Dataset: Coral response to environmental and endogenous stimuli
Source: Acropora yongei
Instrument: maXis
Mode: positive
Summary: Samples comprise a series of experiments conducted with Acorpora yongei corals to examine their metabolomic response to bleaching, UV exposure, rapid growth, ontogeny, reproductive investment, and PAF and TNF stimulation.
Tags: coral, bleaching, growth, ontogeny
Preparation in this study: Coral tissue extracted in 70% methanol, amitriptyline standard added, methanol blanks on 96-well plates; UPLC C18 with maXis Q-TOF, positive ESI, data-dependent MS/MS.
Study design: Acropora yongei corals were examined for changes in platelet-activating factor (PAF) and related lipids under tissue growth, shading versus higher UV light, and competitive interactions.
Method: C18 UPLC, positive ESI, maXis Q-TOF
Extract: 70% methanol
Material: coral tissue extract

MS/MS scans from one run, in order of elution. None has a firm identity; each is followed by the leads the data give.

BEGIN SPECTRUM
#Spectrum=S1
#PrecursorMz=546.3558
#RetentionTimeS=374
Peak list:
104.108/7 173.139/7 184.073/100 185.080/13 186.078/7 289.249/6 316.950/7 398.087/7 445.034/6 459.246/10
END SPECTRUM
Tentatively the lipid LPC 20:3 (C28H52NO7P, [M+H]+). Confidence 0.53.
Peaks:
  459.246: C23H40O7P+ (C5H13N lost)
  289.249: C20H33O+
  185.080: C9H13O4+
  184.073: C5H15NO4P+
  104.108: C5H14NO+

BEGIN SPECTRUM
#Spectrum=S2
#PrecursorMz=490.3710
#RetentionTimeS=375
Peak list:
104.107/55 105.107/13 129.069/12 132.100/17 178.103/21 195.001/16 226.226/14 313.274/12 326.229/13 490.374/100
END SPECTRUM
Tentative composition C26H52NO7+. This scan alone may not settle the call.

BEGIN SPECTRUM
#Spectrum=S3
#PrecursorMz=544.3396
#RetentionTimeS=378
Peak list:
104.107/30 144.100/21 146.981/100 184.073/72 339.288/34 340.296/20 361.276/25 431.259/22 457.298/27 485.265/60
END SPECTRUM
Tentative composition C28H51NO7P+. This scan alone may not settle the call. Confidence 0.78.
Peaks:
  485.265: C25H42O7P+ (C3H9N lost)
  361.276: C23H37O3+
  339.288: C21H39O3+
  184.073: C5H15NO4P+
  144.100: C7H14NO2+
  104.107: C5H14NO+

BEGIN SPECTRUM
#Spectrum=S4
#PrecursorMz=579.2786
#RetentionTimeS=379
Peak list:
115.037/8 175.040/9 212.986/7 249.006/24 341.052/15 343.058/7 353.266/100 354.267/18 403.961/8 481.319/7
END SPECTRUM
Tentatively the lipid SQMG 16:0 (C25H48O11S, [M+Na]+). Confidence 0.63.
Peaks:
  481.319: C25H46NaO7+ (H2O4S lost)
  115.037: C3H8NaO3+

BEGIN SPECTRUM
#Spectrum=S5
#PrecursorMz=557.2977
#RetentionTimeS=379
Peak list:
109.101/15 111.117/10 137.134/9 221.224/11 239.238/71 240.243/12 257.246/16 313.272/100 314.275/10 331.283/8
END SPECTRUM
Tentatively the lipid SQMG 16:0 (C25H48O11S, [M+H]+). Confidence 0.61.
Peaks:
  331.283: C19H39O4+
  313.272: C19H37O3+
  257.246: C16H33O2+
  239.238: C16H31O+
  221.224: C16H29+
  137.134: C10H17+
  111.117: C8H15+
  109.101: C8H13+

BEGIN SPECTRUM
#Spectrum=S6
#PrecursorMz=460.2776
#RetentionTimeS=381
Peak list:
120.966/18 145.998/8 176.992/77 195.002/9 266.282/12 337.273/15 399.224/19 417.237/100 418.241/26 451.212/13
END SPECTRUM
Ion C21H44NNaO6P+, likely [M+Na]+ of C21H44NO6P; structure open. Likely class: Glycerophospholipids. Confidence 0.95.
Peaks:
  417.237: C19H39NaO6P+ (C2H5N lost)
  399.224: C19H37NaO5P+ (C2H7NO lost)
  337.273: C19H38NaO3+
  266.282: C18H36N+
  195.002: C3H9NaO6P+
  176.992: C3H7NaO5P+
  145.998: C2H6NNaO3P+

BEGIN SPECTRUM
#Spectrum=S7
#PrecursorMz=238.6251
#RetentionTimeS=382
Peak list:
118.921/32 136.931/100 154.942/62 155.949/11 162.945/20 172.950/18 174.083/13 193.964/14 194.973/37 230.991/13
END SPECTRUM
Likely inorganic or metal-containing ion. This scan alone may not settle the call. Confidence 0.77.

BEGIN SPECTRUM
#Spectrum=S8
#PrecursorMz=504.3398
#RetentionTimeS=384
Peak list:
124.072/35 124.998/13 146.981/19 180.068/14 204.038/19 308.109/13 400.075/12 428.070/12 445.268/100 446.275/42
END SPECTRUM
Tentatively the lipid LPC O-16:0 (C24H52NO6P, [M+Na]+). This scan alone may not settle the call. Confidence 0.52.
Peaks:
  445.268: C21H43NaO6P+ (C3H9N lost)
  204.038: C5H12NNaO4P+
  146.981: C2H5NaO4P+
  124.072: C5H11NNaO+

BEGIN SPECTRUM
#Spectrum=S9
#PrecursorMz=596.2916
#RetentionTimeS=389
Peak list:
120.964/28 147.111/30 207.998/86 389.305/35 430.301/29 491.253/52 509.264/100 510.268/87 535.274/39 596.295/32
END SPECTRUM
Tentatively the lipid LPS 22:4 (C28H48NO9P, [M+Na]+). This scan alone may not settle the call. Confidence 0.53.
Peaks:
  596.295: precursor
  207.998: C3H8NNaO6P+

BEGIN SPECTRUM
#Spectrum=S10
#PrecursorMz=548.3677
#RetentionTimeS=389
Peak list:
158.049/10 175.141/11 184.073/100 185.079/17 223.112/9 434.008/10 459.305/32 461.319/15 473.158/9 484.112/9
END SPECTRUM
Tentatively the lipid LPC 20:2 (C28H54NO7P, [M+H]+). This scan alone may not settle the call. Confidence 0.50.
Peaks:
  459.305: C28H44O3P+ (H11NO4 lost)
  185.079: C9H13O4+
  184.073: C5H15NO4P+

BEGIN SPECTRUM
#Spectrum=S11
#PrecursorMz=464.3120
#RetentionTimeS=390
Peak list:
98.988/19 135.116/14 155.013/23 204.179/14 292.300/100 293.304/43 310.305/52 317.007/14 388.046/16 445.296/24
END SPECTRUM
Tentatively the lipid LPE O-18:2 (C23H46NO6P, [M+H]+).

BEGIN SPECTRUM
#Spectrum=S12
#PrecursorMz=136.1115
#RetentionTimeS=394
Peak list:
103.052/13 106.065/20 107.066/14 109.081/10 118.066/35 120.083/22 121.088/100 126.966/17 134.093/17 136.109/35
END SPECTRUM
Tentative composition C9H14N+. This scan alone may not settle the call. Confidence 0.59.
Peaks:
  120.083: C8H10N+ (CH4 lost)
  106.065: C7H8N+ (C2H6 lost)

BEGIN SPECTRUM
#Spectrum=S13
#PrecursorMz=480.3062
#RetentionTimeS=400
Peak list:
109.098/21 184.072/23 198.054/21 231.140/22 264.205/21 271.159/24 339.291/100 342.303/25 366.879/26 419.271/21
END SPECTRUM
Tentative composition C23H47NO7P+.

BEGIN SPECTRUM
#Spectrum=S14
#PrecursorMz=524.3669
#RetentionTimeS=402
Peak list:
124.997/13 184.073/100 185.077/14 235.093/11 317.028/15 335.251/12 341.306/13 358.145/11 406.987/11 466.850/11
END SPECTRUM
Tentative composition C26H55NO7P+. Confidence 0.52.
Peaks:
  341.306: C21H41O3+
  184.073: C5H15NO4P+

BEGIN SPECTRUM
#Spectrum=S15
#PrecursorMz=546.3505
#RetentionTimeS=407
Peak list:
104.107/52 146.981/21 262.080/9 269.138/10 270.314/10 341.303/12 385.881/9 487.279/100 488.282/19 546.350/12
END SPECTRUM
Tentatively the lipid LPC 18:0 (C26H54NO7P, [M+Na]+). Confidence 0.52.
Peaks:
  546.350: precursor
  487.279: C23H45NaO7P+ (C3H9N lost)
  341.303: C21H41O3+
  270.314: C18H40N+
  146.981: C2H5NaO4P+
  104.107: C5H14NO+

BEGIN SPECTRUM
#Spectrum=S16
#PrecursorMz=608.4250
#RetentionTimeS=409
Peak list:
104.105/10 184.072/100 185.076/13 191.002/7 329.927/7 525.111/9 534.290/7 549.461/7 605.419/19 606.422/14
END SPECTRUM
Probably PC 23:0, C31H62NO8P, as [M+H]+. Confidence 0.74.
Peaks:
  184.072: C5H15NO4P+
  104.105: C5H14NO+

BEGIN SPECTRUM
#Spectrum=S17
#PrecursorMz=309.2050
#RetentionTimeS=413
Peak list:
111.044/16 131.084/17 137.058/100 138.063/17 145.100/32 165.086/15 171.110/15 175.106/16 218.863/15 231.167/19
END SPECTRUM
Tentative composition C18H29O4+. Some main peaks are unassigned, so the spectrum may be mixed.

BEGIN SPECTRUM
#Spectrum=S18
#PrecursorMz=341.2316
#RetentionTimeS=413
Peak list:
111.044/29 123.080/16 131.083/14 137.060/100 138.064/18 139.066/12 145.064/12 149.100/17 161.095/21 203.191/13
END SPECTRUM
Tentative composition C19H33O5+. Some main peaks are unassigned, so the spectrum may be mixed.

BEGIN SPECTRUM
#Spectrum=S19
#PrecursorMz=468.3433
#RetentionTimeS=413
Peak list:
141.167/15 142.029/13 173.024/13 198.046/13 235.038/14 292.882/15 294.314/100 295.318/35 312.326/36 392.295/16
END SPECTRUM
Tentative composition C23H51NO6P+.

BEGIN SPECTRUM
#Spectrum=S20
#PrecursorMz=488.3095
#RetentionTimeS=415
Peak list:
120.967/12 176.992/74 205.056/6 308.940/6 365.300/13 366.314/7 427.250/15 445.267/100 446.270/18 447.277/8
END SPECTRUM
Tentatively the lipid LPE O-18:1 (C23H48NO6P, [M+Na]+). Confidence 0.60.
Peaks:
  445.267: C21H43NaO6P+ (C2H5N lost)
  366.314: C19H45NO3P+
  365.300: C21H42NaO3+
  176.992: C3H7NaO5P+
  120.967: C2H2O4P+

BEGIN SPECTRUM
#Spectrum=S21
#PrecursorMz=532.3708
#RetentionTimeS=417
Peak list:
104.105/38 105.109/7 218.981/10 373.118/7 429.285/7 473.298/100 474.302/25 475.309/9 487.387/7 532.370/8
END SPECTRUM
Tentatively the lipid LPC O-18:0 (C26H56NO6P, [M+Na]+). Confidence 0.57.
Peaks:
  532.370: precursor
  473.298: C23H47NaO6P+ (C3H9N lost)

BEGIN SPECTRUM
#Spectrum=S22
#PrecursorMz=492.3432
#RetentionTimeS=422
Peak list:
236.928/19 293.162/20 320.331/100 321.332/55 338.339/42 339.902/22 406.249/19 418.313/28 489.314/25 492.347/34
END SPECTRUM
Tentative composition C25H51NO6P+. This scan alone may not settle the call.

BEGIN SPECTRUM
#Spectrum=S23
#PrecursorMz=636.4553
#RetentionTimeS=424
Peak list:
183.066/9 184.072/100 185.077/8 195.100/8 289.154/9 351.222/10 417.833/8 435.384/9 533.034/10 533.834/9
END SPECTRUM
Tentatively the lipid PC 25:0 (C33H66NO8P, [M+H]+). This scan alone may not settle the call. Confidence 0.69.
Peaks:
  435.384: C28H51O3+
  289.154: C14H26O4P+
  195.100: C11H15O3+
  184.072: C5H15NO4P+
  183.066: C9H11O4+

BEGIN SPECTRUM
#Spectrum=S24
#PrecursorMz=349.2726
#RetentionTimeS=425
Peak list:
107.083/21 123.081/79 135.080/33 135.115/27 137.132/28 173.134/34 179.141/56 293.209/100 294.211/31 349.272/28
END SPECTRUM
Tentative composition C22H37O3+. Confidence 0.81.
Peaks:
  349.272: precursor
  293.209: C18H29O3+ (C4H8 lost)
  179.141: C12H19O+
  173.134: C13H17+
  137.132: C10H17+
  135.115: C10H15+
  135.080: C9H11O+
  123.081: C8H11O+

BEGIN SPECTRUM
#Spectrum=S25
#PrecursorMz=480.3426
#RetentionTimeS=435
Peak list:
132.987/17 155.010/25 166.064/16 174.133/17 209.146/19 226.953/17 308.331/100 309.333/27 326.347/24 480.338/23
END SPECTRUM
Tentative composition C24H51NO6P+. This scan alone may not settle the call.

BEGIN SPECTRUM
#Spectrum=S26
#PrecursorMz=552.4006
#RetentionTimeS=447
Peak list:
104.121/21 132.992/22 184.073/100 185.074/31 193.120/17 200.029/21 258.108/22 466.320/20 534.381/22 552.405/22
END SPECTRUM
Tentative composition C28H59NO7P+. This scan alone may not settle the call. Confidence 0.83.
Peaks:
  552.405: precursor
  258.108: C8H21NO6P+
  193.120: C12H17O2+
  184.073: C5H15NO4P+

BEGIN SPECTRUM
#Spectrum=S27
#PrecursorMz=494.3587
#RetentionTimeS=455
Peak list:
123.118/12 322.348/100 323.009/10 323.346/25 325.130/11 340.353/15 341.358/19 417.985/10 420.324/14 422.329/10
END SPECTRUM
Tentatively the lipid LPE O-20:1 (C25H52NO6P, [M+H]+). Confidence 0.68.
Peaks:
  420.324: C22H47NO4P+ (C3H6O2 lost)
  322.348: C22H44N+
  123.118: C9H15+

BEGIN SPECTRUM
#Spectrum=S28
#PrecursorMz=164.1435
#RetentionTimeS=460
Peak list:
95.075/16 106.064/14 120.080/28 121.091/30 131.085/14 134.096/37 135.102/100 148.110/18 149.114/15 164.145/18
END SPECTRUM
Ion C11H18N+, likely [M+H]+ of C11H17N; structure open. Some main peaks are unassigned, so the spectrum may be mixed.

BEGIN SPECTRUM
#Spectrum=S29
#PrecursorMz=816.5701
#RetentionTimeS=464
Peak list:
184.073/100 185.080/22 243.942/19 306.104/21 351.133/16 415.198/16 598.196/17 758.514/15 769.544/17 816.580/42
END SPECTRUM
Tentatively the lipid PC 36:3;O2 (C44H82NO10P, [M+H]+). This scan alone may not settle the call. Confidence 0.68.
Peaks:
  816.580: precursor
  769.544: C43H78O9P+ (CH5NO lost)
  185.080: C9H13O4+
  184.073: C5H15NO4P+

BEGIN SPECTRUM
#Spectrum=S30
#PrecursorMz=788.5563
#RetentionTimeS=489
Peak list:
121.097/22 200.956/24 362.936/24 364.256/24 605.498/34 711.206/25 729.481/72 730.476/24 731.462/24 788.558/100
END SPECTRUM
Tentative composition C44H80NNaO7P+. Another ion of the same compound would help confirm this.
